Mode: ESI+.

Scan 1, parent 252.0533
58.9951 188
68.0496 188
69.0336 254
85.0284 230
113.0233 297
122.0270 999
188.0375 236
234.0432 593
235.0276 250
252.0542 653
Ion C8H14NO6S+, likely [M+H]+ of C8H13NO6S; structure open. Class: Carboxylic acids and derivatives. Confidence 0.78.
Chance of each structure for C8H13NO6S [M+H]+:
- 3-[(2R)-2-amino-2-carboxyethyl]sulfanylpentanedioic acid, NC(CSC(CC(=O)O)CC(=O)O)C(=O)O 16%
- NC(CSCC(O)CC(=O)C(=O)O)C(=O)O (in silico) 3%
- not listed 81%
Assigned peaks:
- 58.9951 C2H3S+
- 68.0496 C4H6N+
- 69.0336 C4H5O+
- 85.0284 C4H5O2+
- 113.0233 C5H5O3+
- 122.0270 C3H8NO2S+
- 188.0375 C7H10NO3S+ (CH2O2 + H2O lost)
- 234.0432 C8H12NO5S+ (H2O lost)
- 235.0276 C8H11O6S+ (NH3 lost)
- 252.0542 precursor

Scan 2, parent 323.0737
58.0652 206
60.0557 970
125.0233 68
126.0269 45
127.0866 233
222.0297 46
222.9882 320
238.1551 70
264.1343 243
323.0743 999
Fragments with one fitting formula: 127.0866 C6H11N2O+, 125.0233 C6H5O3+, 58.0652 C3H8N+. No formula scored well. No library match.

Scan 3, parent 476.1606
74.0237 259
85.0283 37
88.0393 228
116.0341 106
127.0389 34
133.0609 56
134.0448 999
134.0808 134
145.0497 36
Fragments with one fitting formula: 134.0808 C5H12NO3+, 116.0341 C4H6NO3+, 88.0393 C3H6NO2+, 74.0237 C2H4NO2+. Ranked ion formulas (unconfirmed): C29H22N3O4+, score 0.12. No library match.

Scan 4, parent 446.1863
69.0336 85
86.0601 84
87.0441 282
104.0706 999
Ranked ion formulas (unconfirmed): C16H32NO13+, score 0.85; C29H24N3O2+, score 0.14. Under C16H32NO13+: fragment formulas: 87.0441 C4H7O2+, 69.0336 C4H5O+. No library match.

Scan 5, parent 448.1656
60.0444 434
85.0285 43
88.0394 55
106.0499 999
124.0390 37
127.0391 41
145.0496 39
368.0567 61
Ranked ion formulas (unconfirmed): C15H30NO14+, score 0.63; C28H22N3O3+, score 0.33. Under C15H30NO14+: main product ions: 127.0391 C6H7O3+, 85.0285 C4H5O2+. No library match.

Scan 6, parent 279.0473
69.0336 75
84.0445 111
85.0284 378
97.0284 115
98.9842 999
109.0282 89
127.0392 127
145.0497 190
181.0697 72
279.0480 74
Tentatively O=P(O)(O)OC(O)C(O)C(O)C(O)C(O)CO (C6H15O10P, [M+H]+). Class: Organic phosphoric acids and derivatives. Confidence 0.52.
Chance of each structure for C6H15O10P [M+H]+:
- O=P(O)(O)OC(O)C(O)C(O)C(O)C(O)CO 52%
- not listed 48%
Assigned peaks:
- 69.0336 C4H5O+
- 85.0284 C4H5O2+
- 97.0284 C5H5O2+
- 98.9842 H4O4P+
- 109.0282 C6H5O2+
- 127.0392 C6H7O3+
- 145.0497 C6H9O4+
- 181.0697 C6H13O6+ (H3PO4 lost)
- 279.0480 precursor

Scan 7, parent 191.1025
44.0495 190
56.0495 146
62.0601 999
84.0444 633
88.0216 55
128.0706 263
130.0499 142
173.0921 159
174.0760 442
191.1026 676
Tentatively n5-(2-hydroxyethyl)-l-glutamine, NC(CCC(=O)NCCO)C(=O)O (C7H14N2O4, [M+H]+). Class: Carboxylic acids and derivatives. Confidence 0.64.
Chance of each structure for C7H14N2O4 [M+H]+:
- n5-(2-hydroxyethyl)-l-glutamine, NC(CCC(=O)NCCO)C(=O)O 64%
- 2-amino-5-(2-aminoethoxy)-5-oxopentanoic acid, NCCOC(=O)CCC(N)C(=O)O 12%
- not listed 24%
Assigned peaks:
- 44.0495 C2H6N+
- 56.0495 C3H6N+
- 62.0601 C2H8NO+
- 84.0444 C4H6NO+
- 128.0706 C6H10NO2+ (CH5NO2 lost)
- 130.0499 C5H8NO3+ (C2H7NO lost)
- 173.0921 C7H13N2O3+ (H2O lost)
- 174.0760 C7H12NO4+ (NH3 lost)
- 191.1026 precursor

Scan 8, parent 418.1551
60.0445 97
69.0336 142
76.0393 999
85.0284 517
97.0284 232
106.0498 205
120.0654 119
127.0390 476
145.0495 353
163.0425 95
Fragments with one fitting formula: 145.0495 C6H9O4+, 127.0390 C6H7O3+, 120.0654 C4H10NO3+, 106.0498 C3H8NO3+, 97.0284 C5H5O2+, 85.0284 C4H5O2+, 76.0393 C2H6NO2+, 69.0336 C4H5O+, 60.0445 C2H6NO+. No formula scored well. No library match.

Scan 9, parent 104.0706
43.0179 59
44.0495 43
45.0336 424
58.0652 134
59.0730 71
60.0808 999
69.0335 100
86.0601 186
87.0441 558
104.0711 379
[M+H]+ of C4H9NO2, probably gamma-Aminobutyric acid, NCCCC(=O)O. Class: Carboxylic acids and derivatives. Confidence 0.75.
Chance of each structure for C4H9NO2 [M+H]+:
- gamma-Aminobutyric acid, NCCCC(=O)O 75%
- not listed 25%
Assigned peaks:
- 43.0179 C2H3O+ (C2H7NO lost)
- 44.0495 C2H6N+ (C2H4O2 lost)
- 45.0336 C2H5O+ (C2H5NO lost)
- 58.0652 C3H8N+ (CH2O2 lost)
- 60.0808 C3H10N+ (CO2 lost)
- 69.0335 C4H5O+ (H2O + NH3 lost)
- 86.0601 C4H8NO+ (H2O lost)
- 87.0441 C4H7O2+ (NH3 lost)
- 104.0711 precursor

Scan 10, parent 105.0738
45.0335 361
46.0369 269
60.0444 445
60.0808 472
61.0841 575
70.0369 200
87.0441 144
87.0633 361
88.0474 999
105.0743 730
Ion formula C4H10NO2+; adduct and structure open. The selected precursor is its M+1 isotope peak.

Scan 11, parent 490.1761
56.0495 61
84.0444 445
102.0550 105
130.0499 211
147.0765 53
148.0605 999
Reads as magnesium adduct ion (MgC17H30N4O11+). Confidence 0.56.

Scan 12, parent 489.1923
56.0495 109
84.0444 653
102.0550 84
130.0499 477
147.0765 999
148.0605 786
Ranked ion formulas (unconfirmed): C17H33N2O14+, score 0.82. Under C17H33N2O14+: fragments: 148.0605 C5H10NO4+, 147.0765 C5H11N2O3+, 130.0499 C5H8NO3+, 102.0550 C4H8NO2+, 84.0444 C4H6NO+, 56.0495 C3H6N+. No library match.

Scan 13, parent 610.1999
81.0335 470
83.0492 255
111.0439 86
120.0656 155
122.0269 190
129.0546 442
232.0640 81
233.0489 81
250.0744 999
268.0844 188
Fragments with one fitting formula: 129.0546 C6H9O3+, 120.0656 C4H10NO3+, 111.0439 C6H7O2+, 83.0492 C5H7O+, 81.0335 C5H5O+. No formula scored well. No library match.

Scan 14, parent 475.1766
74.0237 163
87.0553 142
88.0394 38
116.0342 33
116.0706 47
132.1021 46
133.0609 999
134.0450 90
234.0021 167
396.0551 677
Fragments with one fitting formula: 87.0553 C3H7N2O+, 74.0237 C2H4NO2+. No formula scored well. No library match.

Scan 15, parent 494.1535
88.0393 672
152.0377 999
Fragments with one fitting formula: 88.0393 C3H6NO2+. Ranked ion formulas (unconfirmed): C16H32NO14S+, score 0.19; C29H24N3O3S+, score 0.14. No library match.

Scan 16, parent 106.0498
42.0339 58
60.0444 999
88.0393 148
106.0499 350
[M+H]+ of C3H7NO3, probably SERINE, NC(CO)C(=O)O. Class: Carboxylic acids and derivatives. Confidence 0.85.
Chance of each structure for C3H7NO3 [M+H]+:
- SERINE, NC(CO)C(=O)O 85%
- not listed 15%
Assigned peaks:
- 42.0339 C2H4N+ (CH2O2 + H2O lost)
- 60.0444 C2H6NO+ (CH2O2 lost)
- 88.0393 C3H6NO2+ (H2O lost)
- 106.0499 precursor

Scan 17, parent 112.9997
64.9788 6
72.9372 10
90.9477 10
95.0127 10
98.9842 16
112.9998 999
Ion CH6O4P+, likely [M+H]+ of CH5O4P; structure open.

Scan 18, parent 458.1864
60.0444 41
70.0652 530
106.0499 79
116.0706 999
Tentative composition C17H32NO13+. Confidence 0.84.
Chance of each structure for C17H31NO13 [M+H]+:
- CC(C)(OCC1OC(OC2OC(CO)C(O)C(O)C2O)C(O)C(O)C1O)C(N)C(=O)O 40%
- not listed 60%
Assigned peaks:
- 60.0444 C2H6NO+
- 70.0652 C4H8N+
- 106.0499 C3H8NO3+
- 116.0706 C5H10NO2+

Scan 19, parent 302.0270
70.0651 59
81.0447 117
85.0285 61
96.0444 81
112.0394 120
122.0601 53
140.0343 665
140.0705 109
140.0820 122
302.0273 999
Fragments with one fitting formula: 140.0343 C6H6NO3+, 112.0394 C5H6NO2+, 96.0444 C5H6NO+, 85.0285 C4H5O2+, 81.0447 C4H5N2+, 70.0651 C4H8N+. Ranked ion formulas (unconfirmed): C9H13KNO8+, score 0.28; C10H12N3O4S2+, score 0.12. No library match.

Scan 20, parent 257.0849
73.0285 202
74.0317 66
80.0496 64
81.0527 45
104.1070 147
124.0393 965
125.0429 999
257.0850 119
Losses from the precursor: C5H8O4 to 125.0429. Fragments with one fitting formula: 73.0285 C3H5O2+. No formula scored well. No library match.

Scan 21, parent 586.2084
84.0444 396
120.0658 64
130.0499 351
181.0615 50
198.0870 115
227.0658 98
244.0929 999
Fragments with one fitting formula: 130.0499 C5H8NO3+, 120.0658 C4H10NO3+, 84.0444 C4H6NO+. Commonly read as 84.0444 (glutamate or glutamine fragment), though other structures fit. No formula scored well. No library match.

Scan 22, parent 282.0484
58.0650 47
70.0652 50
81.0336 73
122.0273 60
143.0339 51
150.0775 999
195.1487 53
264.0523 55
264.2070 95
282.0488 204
Fragments with one fitting formula: 150.0775 C6H8N5+, 143.0339 C6H7O4+, 81.0336 C5H5O+, 70.0652 C4H8N+. No formula scored well. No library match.

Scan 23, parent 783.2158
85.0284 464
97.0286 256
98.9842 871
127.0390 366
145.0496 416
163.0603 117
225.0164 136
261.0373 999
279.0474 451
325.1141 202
Fragments with one fitting formula: 163.0603 C6H11O5+, 145.0496 C6H9O4+, 127.0390 C6H7O3+, 97.0286 C5H5O2+, 85.0284 C4H5O2+. No formula scored well. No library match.

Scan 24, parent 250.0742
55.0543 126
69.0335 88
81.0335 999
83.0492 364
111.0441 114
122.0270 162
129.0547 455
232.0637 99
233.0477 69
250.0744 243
Ion C9H16NO5S+, likely [M+H]+ of C9H15NO5S; structure open. Class: Carboxylic acids and derivatives. Confidence 0.72.
Assigned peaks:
- 55.0543 C4H7+
- 69.0335 C4H5O+
- 81.0335 C5H5O+
- 83.0492 C5H7O+
- 111.0441 C6H7O2+
- 122.0270 C3H8NO2S+
- 129.0547 C6H9O3+
- 232.0637 C9H14NO4S+ (H2O lost)
- 233.0477 C9H13O5S+ (NH3 lost)
- 250.0744 precursor

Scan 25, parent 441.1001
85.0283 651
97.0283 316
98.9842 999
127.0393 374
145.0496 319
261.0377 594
Ion C12H26O15P+, likely [M+H]+ of C12H25O15P; structure open. Confidence 0.84.
Assigned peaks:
- 85.0283 C4H5O2+
- 97.0283 C5H5O2+
- 98.9842 H4O4P+
- 127.0393 C6H7O3+
- 145.0496 C6H9O4+
- 261.0377 C6H14O9P+

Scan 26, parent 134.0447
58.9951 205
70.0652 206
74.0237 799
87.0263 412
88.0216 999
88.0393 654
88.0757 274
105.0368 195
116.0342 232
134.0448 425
[M+H]+ of C4H7NO4, probably Aspartic acid, NC(CC(=O)O)C(=O)O.

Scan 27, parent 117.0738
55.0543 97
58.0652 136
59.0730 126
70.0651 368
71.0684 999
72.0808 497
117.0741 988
Losses from the precursor: CH2O2 to 71.0684. Fragments with one fitting formula: 55.0543 C4H7+. No formula scored well. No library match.

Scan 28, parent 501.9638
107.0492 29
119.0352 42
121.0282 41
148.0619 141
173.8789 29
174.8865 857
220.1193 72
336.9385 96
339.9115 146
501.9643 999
Losses from the precursor: C6H10O5 to 339.9115. Fragments with one fitting formula: 148.0619 C6H6N5+. No formula scored well. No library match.

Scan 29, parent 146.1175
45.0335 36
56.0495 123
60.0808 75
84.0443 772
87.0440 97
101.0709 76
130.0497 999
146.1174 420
Ion formula C7H16NO2+; adduct and structure open.

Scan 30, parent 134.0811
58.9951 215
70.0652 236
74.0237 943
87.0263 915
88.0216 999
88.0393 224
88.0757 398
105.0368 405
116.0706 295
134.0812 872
Ion C5H12NO3+, likely [M+H]+ of C5H11NO3; structure open.

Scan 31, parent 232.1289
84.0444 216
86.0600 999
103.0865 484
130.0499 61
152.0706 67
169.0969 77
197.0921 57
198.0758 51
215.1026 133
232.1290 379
[M+H]+ of C9H17N3O4, probably 2-amino-5-[(4-amino-4-oxobutyl)amino]-5-oxopentanoic acid, NC(=O)CCCNC(=O)CCC(N)C(=O)O. Class: Carboxylic acids and derivatives. Confidence 0.76.
Chance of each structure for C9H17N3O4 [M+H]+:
- 2-amino-5-[(4-amino-4-oxobutyl)amino]-5-oxopentanoic acid, NC(=O)CCCNC(=O)CCC(N)C(=O)O 76%
- not listed 24%
Assigned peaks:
- 84.0444 C4H6NO+
- 86.0600 C4H8NO+ (*CCCC(N)=O)
- 103.0865 C4H11N2O+ (*NCCCC(N)=O)
- 130.0499 C5H8NO3+ (*C(=O)CCC(N)C(=O)O)
- 152.0706 C8H10NO2+ (CH8N2O2 lost)
- 169.0969 C8H13N2O2+ (CH5NO2 lost)
- 197.0921 C9H13N2O3+ (H2O + NH3 lost)
- 215.1026 C9H15N2O4+ (NH3 lost)
- 232.1290 precursor

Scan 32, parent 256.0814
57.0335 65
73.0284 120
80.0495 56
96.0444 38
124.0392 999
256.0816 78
[M]+ of C11H14NO6, probably ribosylnicotinic acid, O=C([O-])c1ccc[n+](C2OC(CO)C(O)C2O)c1. Class: Organooxygen compounds. Confidence 0.81.
Chance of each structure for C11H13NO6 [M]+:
- ribosylnicotinic acid, O=C([O-])c1ccc[n+](C2OC(CO)C(O)C2O)c1 81%
- not listed 19%
Assigned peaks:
- 57.0335 C3H5O+
- 73.0284 C3H5O2+
- 80.0495 C5H6N+
- 124.0392 C6H6NO2+ (*[n+]1cccc(C(=O)[O-])c1)
- 256.0816 precursor

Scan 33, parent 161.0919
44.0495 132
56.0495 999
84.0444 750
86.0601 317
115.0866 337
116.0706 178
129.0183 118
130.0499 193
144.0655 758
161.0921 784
Tentatively N5-methylglutamine, CNC(=O)CCC(N)C(=O)O (C6H12N2O3, [M+H]+). Class: Carboxylic acids and derivatives. Confidence 0.61.
Chance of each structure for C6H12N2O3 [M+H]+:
- N5-methylglutamine, CNC(=O)CCC(N)C(=O)O 61%
- not listed 39%
Assigned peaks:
- 44.0495 C2H6N+
- 56.0495 C3H6N+
- 84.0444 C4H6NO+ (C2H7NO2 lost)
- 86.0601 C4H8NO+ (C2H5NO2 lost)
- 115.0866 C5H11N2O+ (CH2O2 lost)
- 116.0706 C5H10NO2+ (CH3NO lost)
- 130.0499 C5H8NO3+ (CH5N lost)
- 144.0655 C6H10NO3+ (NH3 lost)
- 161.0921 precursor

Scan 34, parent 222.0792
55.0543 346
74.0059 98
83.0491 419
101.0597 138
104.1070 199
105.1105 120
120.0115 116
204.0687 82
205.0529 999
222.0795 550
Tentatively 5-[(2R)-2-amino-2-carboxyethyl]sulfanylpentanoic acid, NC(CSCCCCC(=O)O)C(=O)O (C8H15NO4S, [M+H]+). Class: Carboxylic acids and derivatives. Confidence 0.50.
Chance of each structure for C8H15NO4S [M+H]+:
- 5-[(2R)-2-amino-2-carboxyethyl]sulfanylpentanoic acid, NC(CSCCCCC(=O)O)C(=O)O 50%
- not listed 50%
Assigned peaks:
- 55.0543 C4H7+
- 74.0059 C2H4NS+
- 83.0491 C5H7O+
- 101.0597 C5H9O2+
- 104.1070 C5H14NO+
- 120.0115 C3H6NO2S+
- 204.0687 C8H14NO3S+ (H2O lost)
- 205.0529 C8H13O4S+ (NH3 lost)
- 222.0795 precursor
